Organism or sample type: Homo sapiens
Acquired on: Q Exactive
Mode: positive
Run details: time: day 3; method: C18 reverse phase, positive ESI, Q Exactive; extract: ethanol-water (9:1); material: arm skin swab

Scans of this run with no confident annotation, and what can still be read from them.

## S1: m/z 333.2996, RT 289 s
abundant: m/z 57.0704 [C4H9+]	71.0858 [C5H11+]	89.0598
less abundant: m/z 85.1013 [C6H13+]	133.0859	149.0598	151.0965 [C6H15O4+ (loss of C13H26)]
low abundance: m/z 58.0737	72.0892	86.1046	90.0630	99.1169	105.0336	107.0704 [C4H11O3+]	150.0632	152.0996
Which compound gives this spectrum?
[M+H]+ of C19H40O4; a weak lead is 2-[2-(2-tridecoxyethoxy)ethoxy]ethanol, CCCCCCCCCCCCCOCCOCCOCCO or something close to it. Estimated probability 0.65.
Possible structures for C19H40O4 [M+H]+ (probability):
  2-[2-(2-tridecoxyethoxy)ethoxy]ethanol, CCCCCCCCCCCCCOCCOCCOCCO, p=65%
  2-[2-[2-(11-methyldodecoxy)ethoxy]ethoxy]ethanol, CC(C)CCCCCCCCCCOCCOCCOCCO, p=4%
  not listed, p=31%

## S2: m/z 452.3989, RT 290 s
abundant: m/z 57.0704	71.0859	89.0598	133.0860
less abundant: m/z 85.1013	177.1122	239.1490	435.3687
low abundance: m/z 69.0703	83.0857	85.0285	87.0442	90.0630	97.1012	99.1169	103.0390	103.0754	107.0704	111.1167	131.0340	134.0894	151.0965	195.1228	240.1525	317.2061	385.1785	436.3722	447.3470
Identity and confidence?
Low-mass fragments fit 151.0965 C6H15O4+, 133.0860 C6H13O3+, 131.0340 C5H7O4+, 103.0390 C4H7O3+, 89.0598 C4H9O2+, 85.1013 C6H13+, 71.0859 C5H11+, 69.0703 C5H9+, 57.0704 C4H9+. No confident formula. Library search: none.

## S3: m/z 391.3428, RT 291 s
abundant: m/z 57.0704 [C4H9+]	71.0858 [C5H11+]	89.0597	149.0234
less abundant: m/z 59.0608	85.1013 [C6H13+]	87.0442 [C4H7O2+]	133.0859	175.0968 [C8H15O4+]	195.1225 [C8H19O5+ (loss of C14H28)]
low abundance: m/z 69.0702 [C5H9+]	72.0892	83.0858	90.0631	99.1168 [C7H15+]	107.0702 [C4H11O3+]	150.0267	151.0964 [C6H15O4+]	167.0336	177.1120	349.2715	391.3381 [precursor]
Identity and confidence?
C22H47O5+; most likely C22H46O5 as [M+H]+. No structure assigned. Class: Organooxygen compounds. Estimated probability 0.98.
Possible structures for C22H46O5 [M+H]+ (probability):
  2-[2-[2-(2-tetradecoxyethoxy)ethoxy]ethoxy]ethanol, CCCCCCCCCCCCCCOCCOCCOCCOCCO, p=46%
  not listed, p=54%

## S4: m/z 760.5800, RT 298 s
abundant: m/z 89.0598 [C4H9O2+]	133.0860 [C6H13O3+]
less abundant: m/z 57.0704 [C4H9+]	71.0858 [C5H11+]	85.1014 [C6H13+]	87.0443 [C4H7O2+]	117.0910 [C6H13O2+]	177.1122 [C8H17O4+]
low abundance: m/z 59.0495	69.0704	73.0287	73.0651 [C4H9O+]	83.0858	97.1010	127.1484	131.0707	221.1380	447.3452
What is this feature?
[M+NH4]+ of C38H78O13; a weak lead is CCCCCCCCCCCCCCOCCOCCOCCOCCOCCOCCOCCOCCOCCOCCOCCOCCO or something close to it. Estimated probability 0.53.
Possible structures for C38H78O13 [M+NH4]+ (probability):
  CCCCCCCCCCCCCCOCCOCCOCCOCCOCCOCCOCCOCCOCCOCCOCCOCCO, p=53%
  not listed, p=47%

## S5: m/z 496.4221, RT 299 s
abundant: m/z 89.0598	133.0860
less abundant: m/z 57.0704 [C4H9+]	71.0859 [C5H11+]	85.1013 [C6H13+]	177.1122	283.1748 [C12H27O7+]	479.3946 [C26H55O7+ (loss of NH3)]
low abundance: m/z 69.0702	73.0651	83.0857	87.0442	90.0631	97.1013	99.1169	111.1170	117.0910	134.0894	195.1228	239.1489	284.1786	285.2782	447.3470	480.3982
Identity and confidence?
[M+NH4]+ of C26H54O7; a weak lead is 3,6,9,12,15,18-Hexaoxadotriacontan-1-ol, CCCCCCCCCCCCCCOCCOCCOCCOCCOCCOCCO or something close to it. Estimated probability 0.58.
Possible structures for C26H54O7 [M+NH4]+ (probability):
  3,6,9,12,15,18-Hexaoxadotriacontan-1-ol, CCCCCCCCCCCCCCOCCOCCOCCOCCOCCOCCO, p=58%
  not listed, p=42%

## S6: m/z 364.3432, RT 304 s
abundant: m/z 89.0598	151.0966 [C6H15O4+]
less abundant: m/z 57.0704 [C4H9+]	71.0859 [C5H11+]	73.0287 [C3H5O2+]	85.1013 [C6H13+]	90.9767	133.0859
low abundance: m/z 69.0705	81.0701	83.0854	107.0703 [C4H11O3+]	149.0234	152.1000	158.9645	179.0916	347.3167 [C20H43O4+ (loss of NH3)]
What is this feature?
[M+NH4]+ of C20H42O4; probably 2-[2-(2-tetradecoxyethoxy)ethoxy]ethanol, CCCCCCCCCCCCCCOCCOCCOCCO or a near isomer. Class: Organooxygen compounds. Estimated probability 0.70.
Possible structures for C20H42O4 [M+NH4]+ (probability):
  2-[2-(2-tetradecoxyethoxy)ethoxy]ethanol, CCCCCCCCCCCCCCOCCOCCOCCO, p=70%
  not listed, p=30%

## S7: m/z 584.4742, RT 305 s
abundant: m/z 89.0598 [C4H9O2+]
less abundant: m/z 57.0704 [C4H9+]	71.0859 [C5H11+]	85.1013 [C6H13+]	133.0860 [C6H13O3+]	177.1122 [C8H17O4+]
low abundance: m/z 69.0702	73.0651 [C4H9O+]	83.0857	87.0442 [C4H7O2+]	90.0631	97.1012 [C7H13+]	99.1170	111.1168	117.0911 [C6H13O2+]	134.0893	221.1386	285.2786	329.3046	371.2281	447.3472	567.4470
Which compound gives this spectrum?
[M+NH4]+ of C30H62O9; a weak lead is CCCCCCCCCCCCCCOCCOCCOCCOCCOCCOCCOCCOCCO or something close to it. Estimated probability 0.50.
Possible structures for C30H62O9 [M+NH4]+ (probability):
  CCCCCCCCCCCCCCOCCOCCOCCOCCOCCOCCOCCOCCO, p=50%
  not listed, p=50%

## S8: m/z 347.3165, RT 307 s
abundant: m/z 57.0703 [C4H9+]	71.0859 [C5H11+]	87.0441 [C4H7O2+]	89.0598
less abundant: m/z 59.0496 [C3H7O+]	85.1013 [C6H13+]	90.9768	131.0703 [C6H11O3+]	133.0862	151.0970 [C6H15O4+ (loss of C14H28)]
low abundance: m/z 53.9597	55.9973	57.0094	59.0889	99.1170	101.0591	103.0753 [C5H11O2+]	107.0702 [C4H11O3+]	149.0602	149.0812 [C6H13O4+ (loss of C14H30)]	189.9653	224.1485
Annotation?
[M+H]+ of C20H42O4; a weak lead is 2-[2-(2-tetradecoxyethoxy)ethoxy]ethanol, CCCCCCCCCCCCCCOCCOCCOCCO or something close to it. Estimated probability 0.67.
Possible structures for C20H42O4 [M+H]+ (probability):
  2-[2-(2-tetradecoxyethoxy)ethoxy]ethanol, CCCCCCCCCCCCCCOCCOCCOCCO, p=67%
  not listed, p=33%

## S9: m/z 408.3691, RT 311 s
abundant: m/z 89.0598	142.9386	367.1894
less abundant: m/z 57.0704 [C4H9+]	59.0496 [C3H7O+]	71.0859 [C5H11+]	85.1014 [C6H13+]	103.0755 [C5H11O2+]	133.0859	195.1228 [C8H19O5+]	209.1385 [C9H21O5+ (loss of C13H29N)]	257.0446	368.1924	391.3439
low abundance: m/z 69.0702 [C5H9+]	81.0701 [C6H9+]	83.0855 [C6H11+]	87.0442 [C4H7O2+]	93.0699	95.0857 [C7H11+]	97.1012 [C7H13+]	99.1172	109.1013 [C8H13+]	121.1012	147.1019 [C7H15O3+]	156.1384 [C9H18NO+]	177.1123	373.3097
What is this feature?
Composition C22H50NO5+; not identified further. Estimated probability 0.97.

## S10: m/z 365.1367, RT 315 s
abundant: m/z 365.1362 [precursor]
less abundant: m/z 57.0704 [C4H9+]	59.0497 [C3H7O+]	71.0859 [C5H11+]	89.0600	103.0755 [C5H11O2+]	165.1127
low abundance: m/z 60.9099	69.0703 [C5H9+]	73.0288 [C3H5O2+]	83.0857 [C6H11+]	85.1013 [C6H13+]	86.0887	90.9768	95.0859 [C7H11+]	99.1166 [C7H15+]	104.0791	106.9929	107.0004	109.1013 [C8H13+]	111.1175 [C8H15+]	133.0860	147.1015 [C7H15O3+]	151.0963 [C6H15O4+]	184.8891	259.1725	347.1454	347.3156
What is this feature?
Tentative composition C20H22NaO5+. Another ion of the same compound would help confirm this. Estimated probability 0.64.

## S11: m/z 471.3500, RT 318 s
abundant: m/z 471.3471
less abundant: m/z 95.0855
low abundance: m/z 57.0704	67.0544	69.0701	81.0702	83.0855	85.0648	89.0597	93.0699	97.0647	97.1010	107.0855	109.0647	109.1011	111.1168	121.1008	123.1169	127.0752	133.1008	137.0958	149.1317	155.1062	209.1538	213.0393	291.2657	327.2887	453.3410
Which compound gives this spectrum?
Low-mass fragments fit 137.0958 C9H13O+, 133.1008 C10H13+, 127.0752 C7H11O2+, 123.1169 C9H15+, 121.1008 C9H13+, 111.1168 C8H15+, 109.1011 C8H13+, 109.0647 C7H9O+, 107.0855 C8H11+, 97.1010 C7H13+, 97.0647 C6H9O+, 95.0855 C7H11+, 93.0699 C7H9+, 89.0597 C4H9O2+, 85.0648 C5H9O+, 83.0855 C6H11+, 81.0702 C6H9+, 69.0701 C5H9+, 67.0544 C5H7+, 57.0704 C4H9+. No confident formula. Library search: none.

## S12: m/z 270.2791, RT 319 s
abundant: m/z 270.2791 [precursor]
less abundant: m/z 57.0704 [C4H9+]
low abundance: m/z 67.0547 [C5H7+]	69.0703 [C5H9+]	71.0858 [C5H11+ (loss of C12H25NO)]	81.0700 [C6H9+ (loss of C11H27NO)]	83.0858 [C6H11+ (loss of C11H25NO)]	85.1013 [C6H13+ (loss of C11H23NO)]	95.0857 [C7H11+ (loss of C10H25NO)]	99.0441	109.1014 [C8H13+ (loss of C9H23NO)]	124.0873	132.9875	133.9823	135.0029	175.1484	184.8891
What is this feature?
Tentative composition C17H36NO+. Estimated probability 0.88.

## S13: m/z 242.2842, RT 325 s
abundant: m/z 242.2842 [precursor]
less abundant: m/z 57.0704 [C4H9+ (loss of C12H27N)]	71.0859 [C5H11+ (loss of C11H25N)]	85.1015 [C6H13+ (loss of C10H23N)]	184.8891
low abundance: m/z 74.9968	83.0486	90.9764	100.1121 [C6H14N+ (loss of C10H22)]	107.9670	108.9690	114.9562	143.9821	160.9130	169.1696	176.9594	178.9597	225.1112
Which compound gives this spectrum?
Composition C16H36N+; not identified further. Class: Organonitrogen compounds. This scan alone may not settle the call. Estimated probability 0.98.

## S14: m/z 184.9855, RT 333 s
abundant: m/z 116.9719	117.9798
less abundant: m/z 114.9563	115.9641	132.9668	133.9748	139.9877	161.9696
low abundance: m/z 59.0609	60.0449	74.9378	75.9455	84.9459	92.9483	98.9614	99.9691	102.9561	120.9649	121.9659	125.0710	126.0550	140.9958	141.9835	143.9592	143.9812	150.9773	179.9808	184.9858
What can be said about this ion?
Likely inorganic or metal-containing ion. Estimated probability 0.80.

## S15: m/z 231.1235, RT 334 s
abundant: m/z 150.0662 [C7H8N3O+ (loss of C5H7N)]	231.1237 [precursor]
less abundant: m/z 83.0604 [C4H7N2+ (loss of C8H8N2O)]	107.0602 [C6H7N2+ (loss of C6H8N2O)]	130.0246	148.0868 [C8H10N3+ (loss of C4H5NO)]	149.0711 [C8H9N2O+ (loss of C4H6N2)]	190.0963
low abundance: m/z 66.0341	82.0652 [C5H8N+ (loss of C7H7N3O)]	84.0448	87.0188	87.9768	90.9764	104.0083	104.0453	118.9490	121.9726	123.9718	124.0868	125.0704	147.0510	162.9977	165.9615	173.0307	184.8885	189.1137 [C10H13N4+ (loss of C2H2O)]	190.0591
What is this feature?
C12H15N4O+; most likely C12H14N4O as [M+H]+. No structure assigned. This scan alone may not settle the call. Estimated probability 0.85.
